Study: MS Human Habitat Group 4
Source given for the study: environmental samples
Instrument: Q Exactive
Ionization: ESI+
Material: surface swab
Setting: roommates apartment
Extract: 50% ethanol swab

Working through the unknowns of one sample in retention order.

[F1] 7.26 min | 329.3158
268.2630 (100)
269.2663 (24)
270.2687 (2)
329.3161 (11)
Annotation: [M+H]+ of C19H40N2O2; a weak lead is N,N-dimethyl-3-(tetradecanoylamino)propan-1-amine oxide, CCCCCCCCCCCCCC(=O)NCCC[N+](C)(C)[O-] or something close to it.
Structure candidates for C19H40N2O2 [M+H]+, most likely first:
  N,N-dimethyl-3-(tetradecanoylamino)propan-1-amine oxide, CCCCCCCCCCCCCC(=O)NCCC[N+](C)(C)[O-] (0.48)
  none of these (0.52)
Assigned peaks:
  268.2630: C17H34NO+ (loss of C2H7NO)
  329.3161: C19H41N2O2+ precursor

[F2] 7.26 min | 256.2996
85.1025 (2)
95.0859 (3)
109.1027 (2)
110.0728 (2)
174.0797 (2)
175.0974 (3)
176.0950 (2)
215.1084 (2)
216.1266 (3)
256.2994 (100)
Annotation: Tentative composition C17H38N+. A better scan would help confirm this.

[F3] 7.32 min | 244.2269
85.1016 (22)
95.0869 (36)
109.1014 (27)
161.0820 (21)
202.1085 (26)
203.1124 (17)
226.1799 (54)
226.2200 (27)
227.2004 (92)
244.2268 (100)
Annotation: The ion is C14H30NO2+.

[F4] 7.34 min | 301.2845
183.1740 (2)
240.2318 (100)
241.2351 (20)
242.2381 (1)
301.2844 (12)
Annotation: [M+H]+ of C17H36N2O2; probably lauramidopropyl dimethylamine oxide, CCCCCCCCCCCC(=O)NCCC[N+](C)(C)[O-] or a near isomer. Likely class: Fatty Acyls.
Structure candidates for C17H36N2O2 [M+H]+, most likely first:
  lauramidopropyl dimethylamine oxide, CCCCCCCCCCCC(=O)NCCC[N+](C)(C)[O-] (0.76)
  none of these (0.24)
Assigned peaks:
  240.2318: C15H30NO+ (loss of C2H7NO)
  301.2844: C17H37N2O2+ precursor

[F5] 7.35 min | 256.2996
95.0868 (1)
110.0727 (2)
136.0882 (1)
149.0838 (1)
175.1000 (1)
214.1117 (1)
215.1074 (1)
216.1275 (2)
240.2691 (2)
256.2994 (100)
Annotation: Tentative composition C17H38N+.

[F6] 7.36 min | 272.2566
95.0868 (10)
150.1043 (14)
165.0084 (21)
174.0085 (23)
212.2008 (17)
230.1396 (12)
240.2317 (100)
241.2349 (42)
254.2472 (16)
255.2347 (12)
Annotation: Mass differences fit H2O to 254.2472, CH4O to 240.2317.

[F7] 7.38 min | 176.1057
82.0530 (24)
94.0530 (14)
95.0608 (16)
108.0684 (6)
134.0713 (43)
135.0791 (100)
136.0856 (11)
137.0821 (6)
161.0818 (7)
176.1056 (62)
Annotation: Fragments with one fitting formula: 161.0818 C8H9N4+, 137.0821 C6H9N4+, 134.0713 C7H8N3+.

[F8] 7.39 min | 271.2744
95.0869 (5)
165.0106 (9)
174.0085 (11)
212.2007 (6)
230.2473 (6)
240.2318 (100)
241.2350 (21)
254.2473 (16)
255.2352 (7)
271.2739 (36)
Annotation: Tentative composition C16H35N2O+. The call may need more than this one scan.
Structure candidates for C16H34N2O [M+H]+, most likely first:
  N-(3-aminopropyl)-N-methyldodecanamide, CCCCCCCCCCCC(=O)N(C)CCCN (0.11)
  N-[3-(methylamino)propyl]dodecanamide, CCCCCCCCCCCC(=O)NCCCNC (0.07)
  none of these (0.82)
Assigned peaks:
  212.2007: C13H26NO+ (loss of C3H9N)
  230.2473: C14H32NO+ (loss of C2H3N)
  240.2318: C15H30NO+ (loss of CH5N)
  254.2473: C16H32NO+ (loss of NH3)
  271.2739: C16H35N2O+ precursor

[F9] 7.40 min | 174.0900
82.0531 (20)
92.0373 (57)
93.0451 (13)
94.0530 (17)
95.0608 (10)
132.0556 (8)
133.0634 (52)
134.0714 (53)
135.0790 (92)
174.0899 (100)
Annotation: Fragments with one fitting formula: 134.0714 C7H8N3+, 132.0556 C7H6N3+.

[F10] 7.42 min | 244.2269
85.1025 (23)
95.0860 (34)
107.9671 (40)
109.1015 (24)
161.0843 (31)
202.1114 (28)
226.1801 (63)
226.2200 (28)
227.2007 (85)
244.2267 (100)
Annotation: The ion is C14H30NO2+.

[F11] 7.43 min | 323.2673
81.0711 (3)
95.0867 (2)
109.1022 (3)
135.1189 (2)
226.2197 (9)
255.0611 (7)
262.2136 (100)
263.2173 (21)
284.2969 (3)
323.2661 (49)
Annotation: [M+Na]+ of C17H36N2O2; probably lauramidopropyl dimethylamine oxide, CCCCCCCCCCCC(=O)NCCC[N+](C)(C)[O-] or a near isomer. Likely class: Fatty Acyls. This ion alone may not settle the call.
Assigned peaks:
  262.2136: C15H29NNaO+ (loss of C2H7NO)
  323.2661: C17H36N2NaO2+ precursor

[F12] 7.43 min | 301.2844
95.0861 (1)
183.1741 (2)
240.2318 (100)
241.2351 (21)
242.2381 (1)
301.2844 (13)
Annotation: [M+H]+ of C17H36N2O2; probably lauramidopropyl dimethylamine oxide, CCCCCCCCCCCC(=O)NCCC[N+](C)(C)[O-] or a near isomer.
Structure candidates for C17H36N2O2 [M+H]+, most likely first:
  lauramidopropyl dimethylamine oxide, CCCCCCCCCCCC(=O)NCCC[N+](C)(C)[O-] (0.76)
  none of these (0.24)
Assigned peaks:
  240.2318: C15H30NO+ (loss of C2H7NO)
  301.2844: C17H37N2O2+ precursor

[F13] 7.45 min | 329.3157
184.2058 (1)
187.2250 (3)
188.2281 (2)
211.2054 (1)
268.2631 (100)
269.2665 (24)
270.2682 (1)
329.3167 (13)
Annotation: [M+H]+ of C19H40N2O2; a weak lead is N,N-dimethyl-3-(tetradecanoylamino)propan-1-amine oxide, CCCCCCCCCCCCCC(=O)NCCC[N+](C)(C)[O-] or something close to it. Likely class: Fatty Acyls.
Structure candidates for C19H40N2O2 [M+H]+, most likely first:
  N,N-dimethyl-3-(tetradecanoylamino)propan-1-amine oxide, CCCCCCCCCCCCCC(=O)NCCC[N+](C)(C)[O-] (0.48)
  none of these (0.52)
Assigned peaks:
  268.2631: C17H34NO+ (loss of C2H7NO)
  329.3167: C19H41N2O2+ precursor

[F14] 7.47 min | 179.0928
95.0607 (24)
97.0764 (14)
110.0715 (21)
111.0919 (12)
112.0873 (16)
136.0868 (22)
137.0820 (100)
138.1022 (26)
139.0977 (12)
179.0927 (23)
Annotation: C8H11N4O+; most likely C8H10N4O as [M+H]+. No structure assigned.
Assigned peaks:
  95.0607: C5H7N2+ (loss of C3H4N2O)
  97.0764: C5H9N2+ (loss of C3H2N2O)
  110.0715: C5H8N3+ (loss of C3H3NO)
  111.0919: C6H11N2+ (loss of C2N2O)
  112.0873: C5H10N3+ (loss of C3HNO)
  136.0868: C7H10N3+ (loss of HNCO)
  137.0820: C6H9N4+ (loss of C2H2O)
  179.0927: C8H11N4O+ precursor

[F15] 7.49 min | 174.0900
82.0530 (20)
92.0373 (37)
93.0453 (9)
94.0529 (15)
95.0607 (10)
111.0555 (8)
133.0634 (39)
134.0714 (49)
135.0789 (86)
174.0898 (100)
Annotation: Fragments with one fitting formula: 134.0714 C7H8N3+.

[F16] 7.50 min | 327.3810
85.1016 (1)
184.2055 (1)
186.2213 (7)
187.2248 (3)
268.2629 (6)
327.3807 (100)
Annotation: Tentative composition C22H48N+. What was isolated is the M+1 isotope of that ion.

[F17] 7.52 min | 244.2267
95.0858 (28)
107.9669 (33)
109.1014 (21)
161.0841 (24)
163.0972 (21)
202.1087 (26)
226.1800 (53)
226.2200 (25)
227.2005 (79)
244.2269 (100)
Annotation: The ion is C14H30NO2+.

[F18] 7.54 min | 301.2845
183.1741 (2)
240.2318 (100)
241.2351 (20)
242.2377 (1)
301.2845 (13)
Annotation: [M+H]+ of C17H36N2O2; probably lauramidopropyl dimethylamine oxide, CCCCCCCCCCCC(=O)NCCC[N+](C)(C)[O-] or a near isomer. Likely class: Fatty Acyls.
Structure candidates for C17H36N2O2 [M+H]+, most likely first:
  lauramidopropyl dimethylamine oxide, CCCCCCCCCCCC(=O)NCCC[N+](C)(C)[O-] (0.76)
  none of these (0.24)
Assigned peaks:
  240.2318: C15H30NO+ (loss of C2H7NO)
  301.2845: C17H37N2O2+ precursor

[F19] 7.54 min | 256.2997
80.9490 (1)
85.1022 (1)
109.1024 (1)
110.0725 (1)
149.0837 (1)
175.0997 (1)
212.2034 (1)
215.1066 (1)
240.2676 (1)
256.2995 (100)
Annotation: The ion is C17H38N+.

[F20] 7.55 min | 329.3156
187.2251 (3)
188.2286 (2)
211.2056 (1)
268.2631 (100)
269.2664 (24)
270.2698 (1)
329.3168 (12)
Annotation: [M+H]+ of C19H40N2O2; a weak lead is N,N-dimethyl-3-(tetradecanoylamino)propan-1-amine oxide, CCCCCCCCCCCCCC(=O)NCCC[N+](C)(C)[O-] or something close to it.
Structure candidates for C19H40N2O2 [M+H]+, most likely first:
  N,N-dimethyl-3-(tetradecanoylamino)propan-1-amine oxide, CCCCCCCCCCCCCC(=O)NCCC[N+](C)(C)[O-] (0.48)
  none of these (0.52)
Assigned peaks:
  268.2631: C17H34NO+ (loss of C2H7NO)
  329.3168: C19H41N2O2+ precursor

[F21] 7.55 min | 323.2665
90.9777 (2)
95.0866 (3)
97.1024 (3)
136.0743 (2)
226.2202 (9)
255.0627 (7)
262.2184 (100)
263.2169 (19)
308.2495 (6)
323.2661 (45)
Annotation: The ion is C17H36N2NaO2+. This ion alone may not settle the call. Much of the strong signal is not assigned to this ion.

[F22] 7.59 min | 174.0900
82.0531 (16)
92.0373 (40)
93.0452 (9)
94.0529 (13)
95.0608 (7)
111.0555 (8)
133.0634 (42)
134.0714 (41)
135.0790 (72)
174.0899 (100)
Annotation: Fragments with one fitting formula: 134.0714 C7H8N3+, 95.0608 C5H7N2+.

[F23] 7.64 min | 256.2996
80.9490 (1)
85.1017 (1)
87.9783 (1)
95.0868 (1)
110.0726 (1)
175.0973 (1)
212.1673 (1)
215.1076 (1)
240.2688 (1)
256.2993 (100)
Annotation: The ion is C17H38N+.

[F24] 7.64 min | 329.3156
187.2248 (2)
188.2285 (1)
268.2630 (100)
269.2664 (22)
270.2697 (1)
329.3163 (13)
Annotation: [M+H]+ of C19H40N2O2; a weak lead is N,N-dimethyl-3-(tetradecanoylamino)propan-1-amine oxide, CCCCCCCCCCCCCC(=O)NCCC[N+](C)(C)[O-] or something close to it.
Structure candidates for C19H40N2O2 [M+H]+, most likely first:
  N,N-dimethyl-3-(tetradecanoylamino)propan-1-amine oxide, CCCCCCCCCCCCCC(=O)NCCC[N+](C)(C)[O-] (0.48)
  none of these (0.52)
Assigned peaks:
  268.2630: C17H34NO+ (loss of C2H7NO)
  329.3163: C19H41N2O2+ precursor

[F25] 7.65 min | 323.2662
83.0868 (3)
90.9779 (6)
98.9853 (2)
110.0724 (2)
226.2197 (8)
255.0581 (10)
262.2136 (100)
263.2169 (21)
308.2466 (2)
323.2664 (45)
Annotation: [M+Na]+ of C17H36N2O2; probably lauramidopropyl dimethylamine oxide, CCCCCCCCCCCC(=O)NCCC[N+](C)(C)[O-] or a near isomer. This ion alone may not settle the call.
Assigned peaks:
  262.2136: C15H29NNaO+ (loss of C2H7NO)
  323.2664: C17H36N2NaO2+ precursor

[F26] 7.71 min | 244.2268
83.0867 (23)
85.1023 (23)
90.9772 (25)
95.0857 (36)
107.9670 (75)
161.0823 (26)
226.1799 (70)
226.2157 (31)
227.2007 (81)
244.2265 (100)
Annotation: [M+H]+ of C14H29NO2; probably N-lauroylethanolamine, CCCCCCCCCCCC(=O)NCCO or a near isomer.

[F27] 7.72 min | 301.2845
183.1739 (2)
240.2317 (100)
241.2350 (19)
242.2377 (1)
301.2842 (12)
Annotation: [M+H]+ of C17H36N2O2; probably lauramidopropyl dimethylamine oxide, CCCCCCCCCCCC(=O)NCCC[N+](C)(C)[O-] or a near isomer.
Structure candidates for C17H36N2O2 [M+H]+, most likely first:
  lauramidopropyl dimethylamine oxide, CCCCCCCCCCCC(=O)NCCC[N+](C)(C)[O-] (0.76)
  none of these (0.24)
Assigned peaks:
  240.2317: C15H30NO+ (loss of C2H7NO)
  301.2842: C17H37N2O2+ precursor

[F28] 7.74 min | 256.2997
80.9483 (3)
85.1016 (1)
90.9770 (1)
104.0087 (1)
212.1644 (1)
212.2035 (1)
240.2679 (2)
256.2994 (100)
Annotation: Tentative composition C17H38N+.

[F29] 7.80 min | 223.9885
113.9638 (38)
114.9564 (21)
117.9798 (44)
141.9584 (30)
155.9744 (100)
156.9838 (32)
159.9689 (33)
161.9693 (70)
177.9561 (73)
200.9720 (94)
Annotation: Reads as inorganic or metal-containing ion.

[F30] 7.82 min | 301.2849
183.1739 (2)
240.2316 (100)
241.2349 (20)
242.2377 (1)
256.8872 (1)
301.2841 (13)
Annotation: [M+H]+ of C17H36N2O2; probably lauramidopropyl dimethylamine oxide, CCCCCCCCCCCC(=O)NCCC[N+](C)(C)[O-] or a near isomer.
Structure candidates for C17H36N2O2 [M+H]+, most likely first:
  lauramidopropyl dimethylamine oxide, CCCCCCCCCCCC(=O)NCCC[N+](C)(C)[O-] (0.76)
  none of these (0.24)
Assigned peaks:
  240.2316: C15H30NO+ (loss of C2H7NO)
  301.2841: C17H37N2O2+ precursor
